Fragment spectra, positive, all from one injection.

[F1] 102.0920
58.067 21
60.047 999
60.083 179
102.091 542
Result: Tentative composition C5H12NO+. tR 175 s.

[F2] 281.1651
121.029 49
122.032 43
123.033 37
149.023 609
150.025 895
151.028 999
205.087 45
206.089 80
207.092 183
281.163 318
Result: Tentative composition C16H23O4+. The selected precursor is its M+2 isotope peak. tR 175 s.

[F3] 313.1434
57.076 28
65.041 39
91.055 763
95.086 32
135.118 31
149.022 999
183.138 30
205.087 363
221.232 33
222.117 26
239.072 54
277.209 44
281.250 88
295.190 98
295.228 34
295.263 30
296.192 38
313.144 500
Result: Likely Benzyl butyl phthalate, CCCCOC(=O)c1ccccc1C(=O)OCc1ccccc1 or a close isomer (C19H20O4, [M+H]+). Likely class: Benzene and substituted derivatives. Confidence 0.70. tR 176 s.
Structure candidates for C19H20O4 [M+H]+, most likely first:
  Benzyl butyl phthalate, CCCCOC(=O)c1ccccc1C(=O)OCc1ccccc1 (70%)
  other (30%)

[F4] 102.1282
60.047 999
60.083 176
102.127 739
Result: Tentative composition C6H16N+. tR 185 s.

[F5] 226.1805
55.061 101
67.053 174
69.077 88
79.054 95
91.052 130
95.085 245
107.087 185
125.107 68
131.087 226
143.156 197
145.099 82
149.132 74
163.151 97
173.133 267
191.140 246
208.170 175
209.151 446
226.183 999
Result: Losses from the precursor: H2O to 208.170. Low-mass fragments fit 149.132 C11H17+, 79.054 C6H7+. tR 185 s.

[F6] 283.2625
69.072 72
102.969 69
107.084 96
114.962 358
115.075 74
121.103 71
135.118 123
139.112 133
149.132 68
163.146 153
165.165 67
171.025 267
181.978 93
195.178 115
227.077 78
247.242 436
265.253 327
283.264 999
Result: Losses from the precursor: H2O to 265.253, 2 H2O to 247.242. Composition C18H35O2+; not identified further. tR 185 s.

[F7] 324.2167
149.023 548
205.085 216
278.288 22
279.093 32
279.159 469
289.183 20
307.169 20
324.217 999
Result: Losses from the precursor: C2H7N to 279.159. Composition C18H30NO4+; not identified further. A better scan would help confirm this. Confidence 0.96. tR 188 s.

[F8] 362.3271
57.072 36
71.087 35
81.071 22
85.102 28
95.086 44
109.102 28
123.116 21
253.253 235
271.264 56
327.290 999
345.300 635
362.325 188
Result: Losses from the precursor: NH3 to 345.300, H2O + NH3 to 327.290. Likely the lipid MG 17:0 (C20H40O4, [M+NH4]+). Confidence 0.83. tR 189 s.

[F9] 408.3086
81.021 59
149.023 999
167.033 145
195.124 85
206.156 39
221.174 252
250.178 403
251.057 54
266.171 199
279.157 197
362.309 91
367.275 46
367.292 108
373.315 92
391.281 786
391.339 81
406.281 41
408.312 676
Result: Losses from the precursor: NH3 to 391.281. C24H42NO4+; most likely C24H38O4 as [M+NH4]+. No structure assigned. tR 189 s.

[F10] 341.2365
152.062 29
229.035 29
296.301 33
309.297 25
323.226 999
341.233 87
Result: Reads as calcium adduct ion (CaC18H37O3+). Confidence 0.53. tR 193 s.

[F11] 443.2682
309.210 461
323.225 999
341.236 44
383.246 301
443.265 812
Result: Losses from the precursor: C2H4O2 to 383.246. Candidate ion formulas, none certain: C29H35N2O2+, score 0.30. tR 193 s.

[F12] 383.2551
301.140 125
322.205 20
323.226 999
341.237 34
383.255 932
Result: Tentative composition C20H40KO4+. Another ion of the same compound would help confirm this. tR 196 s.

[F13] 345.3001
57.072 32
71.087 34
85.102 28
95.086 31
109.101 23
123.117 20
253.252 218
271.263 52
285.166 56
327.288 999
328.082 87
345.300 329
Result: Tentatively the lipid MG 17:0 (C20H40O4, [M+H]+). Confidence 0.62. tR 198 s.

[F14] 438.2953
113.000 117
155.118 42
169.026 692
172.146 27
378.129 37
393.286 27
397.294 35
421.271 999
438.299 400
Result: Losses from the precursor: NH3 to 421.271. Candidate ion formulas, none certain: C21H45NO6P+, score 0.19. tR 201 s.

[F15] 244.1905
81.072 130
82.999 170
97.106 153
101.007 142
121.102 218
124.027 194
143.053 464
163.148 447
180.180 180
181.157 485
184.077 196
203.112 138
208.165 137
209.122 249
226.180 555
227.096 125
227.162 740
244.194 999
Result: Losses from the precursor: H2O to 226.180. tR 203 s.

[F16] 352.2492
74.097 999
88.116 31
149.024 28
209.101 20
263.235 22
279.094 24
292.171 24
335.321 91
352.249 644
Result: Composition C20H34NO4+; not identified further. A better scan would help confirm this. Confidence 0.91. tR 203 s.

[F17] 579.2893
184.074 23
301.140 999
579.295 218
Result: Composition C32H44NaO8+; not identified further. A better scan would help confirm this. Confidence 0.92. tR 204 s.

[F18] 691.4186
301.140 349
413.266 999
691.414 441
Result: Composition C40H60NaO8+; not identified further. A better scan would help confirm this. Confidence 0.91. tR 205 s.

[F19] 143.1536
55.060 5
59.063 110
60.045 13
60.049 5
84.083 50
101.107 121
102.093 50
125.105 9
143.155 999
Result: Losses from the precursor: C3H6 to 101.107. Tentative composition C8H19N2+. Another ion of the same compound would help confirm this. tR 205 s.

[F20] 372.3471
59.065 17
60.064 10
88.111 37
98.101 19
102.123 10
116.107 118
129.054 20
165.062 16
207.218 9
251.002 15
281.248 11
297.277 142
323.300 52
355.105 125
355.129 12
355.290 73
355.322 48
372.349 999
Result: Losses from the precursor: NH3 to 355.322. Tentative composition C22H46NO3+. This spectrum alone may not be enough to confirm it. Confidence 0.64. tR 205 s.

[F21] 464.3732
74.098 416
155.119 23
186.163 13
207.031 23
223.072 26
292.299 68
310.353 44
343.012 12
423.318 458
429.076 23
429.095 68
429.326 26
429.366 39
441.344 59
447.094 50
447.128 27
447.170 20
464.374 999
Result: Tentative composition C28H50NO4+. A better scan would help confirm this. tR 206 s.

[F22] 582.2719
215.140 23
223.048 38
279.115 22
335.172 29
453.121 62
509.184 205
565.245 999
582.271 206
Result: Losses from the precursor: NH3 to 565.245. Tentative composition C29H46NO7P2+. Confidence 0.59. tR 206 s.

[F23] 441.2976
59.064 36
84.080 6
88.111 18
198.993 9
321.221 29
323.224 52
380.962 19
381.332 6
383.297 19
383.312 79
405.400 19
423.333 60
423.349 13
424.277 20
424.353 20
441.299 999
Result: Composition C26H42NaO4+; not identified further. Another ion of the same compound would help confirm this. tR 209 s.

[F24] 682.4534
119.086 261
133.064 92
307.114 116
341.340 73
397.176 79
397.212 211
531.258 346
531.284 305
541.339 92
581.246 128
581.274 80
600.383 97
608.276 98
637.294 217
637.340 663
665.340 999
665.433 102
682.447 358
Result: Losses from the precursor: NH3 to 665.433. Low-mass fragments fit 119.086 C9H11+. tR 210 s.

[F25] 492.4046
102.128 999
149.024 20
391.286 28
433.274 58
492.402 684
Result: Tentative composition C30H54NO4+. Confidence 0.81. tR 214 s.

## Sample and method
Source: Mus musculus
Study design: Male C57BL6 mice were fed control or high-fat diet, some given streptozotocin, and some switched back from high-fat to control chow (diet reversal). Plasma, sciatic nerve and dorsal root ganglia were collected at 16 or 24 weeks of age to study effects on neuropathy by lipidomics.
Time: 24 weeks of age
Treatment: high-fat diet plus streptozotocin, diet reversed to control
Strain: C57BL/6
Material: sciatic nerve
Title: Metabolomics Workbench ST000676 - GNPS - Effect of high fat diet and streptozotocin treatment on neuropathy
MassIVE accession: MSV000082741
